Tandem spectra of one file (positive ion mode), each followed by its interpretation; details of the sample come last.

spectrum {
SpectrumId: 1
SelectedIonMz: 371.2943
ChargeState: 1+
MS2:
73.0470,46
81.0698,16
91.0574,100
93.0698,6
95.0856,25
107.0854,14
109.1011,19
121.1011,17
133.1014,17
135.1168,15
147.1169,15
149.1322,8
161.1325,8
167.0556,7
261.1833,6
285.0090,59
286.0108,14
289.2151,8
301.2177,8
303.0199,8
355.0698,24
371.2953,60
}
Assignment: The ion is C25H39O2+. Some main peaks are unassigned, so the spectrum may be mixed. tR 405 s.

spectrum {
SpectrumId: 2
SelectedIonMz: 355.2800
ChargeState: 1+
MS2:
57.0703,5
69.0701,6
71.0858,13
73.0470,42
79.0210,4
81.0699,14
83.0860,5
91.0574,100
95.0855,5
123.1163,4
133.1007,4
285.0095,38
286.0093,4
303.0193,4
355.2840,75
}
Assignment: Reads as siloxane background ion. Estimated probability 0.95. tR 405 s.

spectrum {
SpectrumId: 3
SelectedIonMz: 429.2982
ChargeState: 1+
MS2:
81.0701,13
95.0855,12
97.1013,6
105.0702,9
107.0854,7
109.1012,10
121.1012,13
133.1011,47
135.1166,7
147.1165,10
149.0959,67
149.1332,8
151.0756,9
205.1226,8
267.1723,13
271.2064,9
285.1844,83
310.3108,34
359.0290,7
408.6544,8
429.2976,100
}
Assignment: C27H41O4+; most likely C27H40O4 as [M+H]+. No structure assigned. This scan alone may not settle the call. Estimated probability 0.81. tR 406 s.
Fragment ions: 81.0701: C6H9+; 95.0855: C7H11+; 97.1013: C7H13+; 105.0702: C8H9+; 107.0854: C8H11+; 109.1012: C8H13+; 121.1012: C9H13+; 133.1011: C10H13+; 135.1166: C10H15+; 147.1165: C11H15+; 149.0959: C10H13O+; 149.1332: C11H17+; 151.0756: C9H11O2+; 205.1226: C13H17O2+; 271.2064: C19H27O+ (C8H14O3 lost); 285.1844: C19H25O2+ (C8H16O2 lost); 429.2976: C27H41O4+ precursor

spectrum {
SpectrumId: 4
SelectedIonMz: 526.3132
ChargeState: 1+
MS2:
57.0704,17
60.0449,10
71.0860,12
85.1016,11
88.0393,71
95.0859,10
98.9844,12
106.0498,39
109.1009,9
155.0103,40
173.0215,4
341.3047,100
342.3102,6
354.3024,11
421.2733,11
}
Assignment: Tentatively the lipid LPS 18:0 (C24H48NO9P, [M+H]+). Estimated probability 0.69. tR 407 s.
Fragment ions: 57.0704: C4H9+; 60.0449: C2H6NO+; 71.0860: C5H11+; 85.1016: C6H13+; 88.0393: C3H6NO2+; 95.0859: C7H11+; 98.9844: H4O4P+; 106.0498: C3H8NO3+; 109.1009: C8H13+; 155.0103: C3H8O5P+; 173.0215: C3H10O6P+; 341.3047: C21H41O3+ (C3H8NO6P lost)

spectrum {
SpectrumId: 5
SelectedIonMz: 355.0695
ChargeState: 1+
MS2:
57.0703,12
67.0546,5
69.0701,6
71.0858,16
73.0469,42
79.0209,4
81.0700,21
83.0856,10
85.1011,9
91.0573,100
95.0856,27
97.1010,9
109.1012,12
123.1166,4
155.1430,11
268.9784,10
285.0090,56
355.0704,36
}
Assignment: Reads as metal adduct ion. Estimated probability 0.97. tR 408 s.

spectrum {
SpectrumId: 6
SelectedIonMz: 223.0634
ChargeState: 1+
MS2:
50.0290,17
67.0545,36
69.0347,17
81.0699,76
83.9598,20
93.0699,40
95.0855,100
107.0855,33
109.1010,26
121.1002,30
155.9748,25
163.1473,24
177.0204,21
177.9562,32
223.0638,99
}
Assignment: Reads as inorganic or metal-containing ion. This scan alone may not settle the call. Estimated probability 0.78. tR 408 s.

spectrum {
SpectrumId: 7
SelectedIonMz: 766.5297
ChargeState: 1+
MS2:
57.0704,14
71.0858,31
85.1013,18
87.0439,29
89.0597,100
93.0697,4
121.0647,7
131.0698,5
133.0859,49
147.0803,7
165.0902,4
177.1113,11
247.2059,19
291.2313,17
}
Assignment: Tentatively CCCCCCCCCc1ccc(OCCOCCOCCOCCOCCOCCOCCOCCOCCOCCOCCOCCO)cc1 or a related isomer (C39H72O13, [M+NH4]+). Class: Phenol ethers. Estimated probability 0.53. tR 408 s.
Fragment ions: 57.0704: C4H9+; 71.0858: C5H11+; 85.1013: C6H13+; 87.0439: C4H7O2+; 89.0597: C4H9O2+; 93.0697: C7H9+; 121.0647: C8H9O+; 131.0698: C6H11O3+; 133.0859: C6H13O3+; 147.0803: C10H11O+; 165.0902: C10H13O2+; 177.1113: C8H17O4+; 247.2059: C17H27O+; 291.2313: C19H31O2+
Ranked candidates for C39H72O13 [M+NH4]+: CCCCCCCCCc1ccc(OCCOCCOCCOCCOCCOCCOCCOCCOCCOCCOCCOCCO)cc1, p=0.34; CCCCCCC(C)(C)c1ccc(OCCOCCOCCOCCOCCOCCOCCOCCOCCOCCOCCOCCO)cc1, p=0.10; CCC(C)CCC(CC)c1ccc(OCCOCCOCCOCCOCCOCCOCCOCCOCCOCCOCCOCCO)cc1, p=0.06; CCCCC(CCCC)c1ccc(OCCOCCOCCOCCOCCOCCOCCOCCOCCOCCOCCOCCO)cc1, p=0.03; not listed, p=0.47

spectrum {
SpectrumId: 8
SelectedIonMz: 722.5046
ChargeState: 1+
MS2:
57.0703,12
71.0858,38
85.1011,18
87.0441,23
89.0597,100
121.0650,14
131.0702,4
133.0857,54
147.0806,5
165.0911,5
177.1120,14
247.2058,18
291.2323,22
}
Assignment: Tentatively CCCCCCCCCc1ccc(OCCOCCOCCOCCOCCOCCOCCOCCOCCOCCOCCO)cc1 or a related isomer (C37H68O12, [M+NH4]+). Class: Phenol ethers. Estimated probability 0.53. tR 410 s.
Fragment ions: 57.0703: C4H9+; 71.0858: C5H11+; 85.1011: C6H13+; 87.0441: C4H7O2+; 89.0597: C4H9O2+; 121.0650: C8H9O+; 131.0702: C6H11O3+; 133.0857: C6H13O3+; 147.0806: C10H11O+; 165.0911: C10H13O2+; 177.1120: C8H17O4+; 247.2058: C17H27O+; 291.2323: C19H31O2+
Ranked candidates for C37H68O12 [M+NH4]+: CCCCCCCCCc1ccc(OCCOCCOCCOCCOCCOCCOCCOCCOCCOCCOCCO)cc1, p=0.37; CCCCCCC(C)(C)c1ccc(OCCOCCOCCOCCOCCOCCOCCOCCOCCOCCOCCO)cc1, p=0.11; CCC(C)CCC(CC)c1ccc(OCCOCCOCCOCCOCCOCCOCCOCCOCCOCCOCCO)cc1, p=0.06; not listed, p=0.46

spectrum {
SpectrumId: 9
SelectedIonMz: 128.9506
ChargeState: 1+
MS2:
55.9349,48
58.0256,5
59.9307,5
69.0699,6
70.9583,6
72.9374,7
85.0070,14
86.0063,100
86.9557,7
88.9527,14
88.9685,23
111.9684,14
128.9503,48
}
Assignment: Reads as inorganic or metal-containing ion. Estimated probability 0.80. tR 410 s.

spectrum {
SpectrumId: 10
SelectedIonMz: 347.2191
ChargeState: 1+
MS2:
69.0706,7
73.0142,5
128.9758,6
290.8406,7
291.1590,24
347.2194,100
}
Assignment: Ion formula probably C19H32NaO4+. This scan alone may not settle the call. tR 410 s.

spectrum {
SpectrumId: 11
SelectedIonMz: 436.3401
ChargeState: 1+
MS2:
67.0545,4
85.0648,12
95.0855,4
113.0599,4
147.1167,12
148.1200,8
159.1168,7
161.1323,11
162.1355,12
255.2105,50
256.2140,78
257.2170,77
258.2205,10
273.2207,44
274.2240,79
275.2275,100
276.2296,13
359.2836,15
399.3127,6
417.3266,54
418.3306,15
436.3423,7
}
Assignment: Fragments with one fitting formula: 161.1323 C12H17+, 159.1168 C12H15+, 147.1167 C11H15+, 85.0648 C5H9O+. Formula: undetermined. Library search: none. tR 411 s.

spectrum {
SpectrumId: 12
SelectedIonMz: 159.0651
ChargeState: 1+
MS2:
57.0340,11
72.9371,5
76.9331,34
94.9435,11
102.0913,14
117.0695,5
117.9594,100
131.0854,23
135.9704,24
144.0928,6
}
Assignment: Reads as inorganic or metal-containing ion. This scan alone may not settle the call. Estimated probability 0.78. tR 413 s.

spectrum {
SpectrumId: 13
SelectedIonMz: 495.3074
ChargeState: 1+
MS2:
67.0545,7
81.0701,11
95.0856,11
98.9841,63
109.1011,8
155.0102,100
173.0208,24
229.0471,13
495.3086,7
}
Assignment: C24H48O8P+; most likely C24H47O8P as [M+H]+. No structure assigned. Class: Glycerophospholipids. Estimated probability 0.99. tR 414 s.
Fragment ions: 67.0545: C5H7+; 81.0701: C6H9+; 95.0856: C7H11+; 98.9841: H4O4P+; 109.1011: C8H13+; 155.0102: C3H8O5P+; 173.0208: C3H10O6P+; 229.0471: C6H14O7P+; 495.3086: C24H48O8P+ precursor

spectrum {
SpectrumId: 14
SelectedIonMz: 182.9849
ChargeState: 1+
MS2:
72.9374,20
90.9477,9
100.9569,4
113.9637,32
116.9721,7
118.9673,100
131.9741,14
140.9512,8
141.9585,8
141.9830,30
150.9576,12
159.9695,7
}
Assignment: Reads as inorganic or metal-containing ion. Estimated probability 0.80. tR 417 s.

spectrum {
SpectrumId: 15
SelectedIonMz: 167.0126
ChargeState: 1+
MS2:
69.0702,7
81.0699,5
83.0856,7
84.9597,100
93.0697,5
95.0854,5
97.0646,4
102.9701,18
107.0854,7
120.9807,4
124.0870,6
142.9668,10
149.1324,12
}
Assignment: Reads as inorganic or metal-containing ion. This scan alone may not settle the call. Estimated probability 0.78. tR 418 s.

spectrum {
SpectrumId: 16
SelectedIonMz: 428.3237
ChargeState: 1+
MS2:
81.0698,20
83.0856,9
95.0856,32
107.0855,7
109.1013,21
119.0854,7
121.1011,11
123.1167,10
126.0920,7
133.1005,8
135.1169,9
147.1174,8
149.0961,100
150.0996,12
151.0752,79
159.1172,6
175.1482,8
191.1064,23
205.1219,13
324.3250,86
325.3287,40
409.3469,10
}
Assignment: Ion formula probably C28H43O3+. Class: Prenol lipids. The selected precursor is its M+1 isotope peak. Estimated probability 0.88. tR 418 s.

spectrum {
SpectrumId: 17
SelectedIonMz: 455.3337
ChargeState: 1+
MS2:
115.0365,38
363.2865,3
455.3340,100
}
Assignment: C24H48NaO6+; most likely C24H48O6 as [M+Na]+. No structure assigned. Estimated probability 1.00. tR 422 s.
Fragment ions: 115.0365: C3H8NaO3+; 363.2865: C21H40NaO3+ (C3H8O3 lost); 455.3340: C24H48NaO6+ precursor

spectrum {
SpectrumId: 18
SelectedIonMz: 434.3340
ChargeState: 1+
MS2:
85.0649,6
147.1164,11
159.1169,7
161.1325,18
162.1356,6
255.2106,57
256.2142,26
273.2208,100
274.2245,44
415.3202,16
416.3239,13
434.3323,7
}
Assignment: Ion formula probably C27H45O4+. The selected precursor is its M+1 isotope peak. Estimated probability 0.75. tR 422 s.

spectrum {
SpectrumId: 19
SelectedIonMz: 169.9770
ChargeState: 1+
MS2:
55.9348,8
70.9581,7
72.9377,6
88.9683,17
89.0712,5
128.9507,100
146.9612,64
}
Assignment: Reads as inorganic or metal-containing ion. Estimated probability 0.80. tR 424 s.

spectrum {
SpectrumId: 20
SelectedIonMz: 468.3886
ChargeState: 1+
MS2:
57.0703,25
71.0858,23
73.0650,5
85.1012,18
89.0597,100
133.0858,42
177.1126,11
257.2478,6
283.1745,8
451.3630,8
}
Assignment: Tentatively Hexaethylene glycol monododecyl ether, CCCCCCCCCCCCOCCOCCOCCOCCOCCOCCO or a related isomer (C24H50O7, [M+NH4]+). Class: Organooxygen compounds. Estimated probability 0.57. tR 427 s.
Fragment ions: 57.0703: C4H9+; 71.0858: C5H11+; 73.0650: C4H9O+; 85.1012: C6H13+; 257.2478: C16H33O2+; 283.1745: C12H27O7+ (C12H27N lost); 451.3630: C24H51O7+ (NH3 lost)
Ranked candidates for C24H50O7 [M+NH4]+: Hexaethylene glycol monododecyl ether, CCCCCCCCCCCCOCCOCCOCCOCCOCCOCCO, p=0.57; not listed, p=0.43

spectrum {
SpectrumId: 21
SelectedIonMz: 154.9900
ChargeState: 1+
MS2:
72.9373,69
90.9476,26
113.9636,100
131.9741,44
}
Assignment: Reads as inorganic or metal-containing ion. Estimated probability 0.80. tR 428 s.

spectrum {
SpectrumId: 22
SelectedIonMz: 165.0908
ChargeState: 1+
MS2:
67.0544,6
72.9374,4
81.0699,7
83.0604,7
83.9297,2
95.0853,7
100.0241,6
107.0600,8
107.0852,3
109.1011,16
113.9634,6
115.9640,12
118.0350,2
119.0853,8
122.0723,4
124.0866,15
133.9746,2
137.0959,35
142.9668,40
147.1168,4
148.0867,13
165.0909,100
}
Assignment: The ion is C10H13O2+. tR 429 s.

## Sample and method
Organism or sample type: Mus musculus
Mass spectrometer: Q Exactive
Method: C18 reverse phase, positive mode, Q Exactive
Treatment: MV
Sleep: ad libitum
Time: post stress
Material: stool
Latitude and longitude as deposited: 42.06 N, 87.67 W
Extract: methanol-water (1:1)
Strain: C57BL/6N
Title: ONR Primary - Stool
Keywords: sleep, GNPS, ONR, Stool, Metabolomics
